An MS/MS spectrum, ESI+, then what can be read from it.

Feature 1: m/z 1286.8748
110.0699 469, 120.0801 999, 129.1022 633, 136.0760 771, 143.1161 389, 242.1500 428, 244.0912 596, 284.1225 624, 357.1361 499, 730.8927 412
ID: Small ions: 136.0760 C8H10NO+, 120.0801 C8H10N+. Often a marker: 136.0760 (tyrosine immonium), 120.0801 (phenylalanine immonium); isomers are possible. Elutes at 419 s.

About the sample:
Organism or sample type: Homo sapiens
Acquired on: maXis
Study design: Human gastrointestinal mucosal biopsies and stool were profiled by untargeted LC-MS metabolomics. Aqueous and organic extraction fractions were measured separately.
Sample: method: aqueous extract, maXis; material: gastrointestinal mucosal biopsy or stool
Dataset: Human dataset
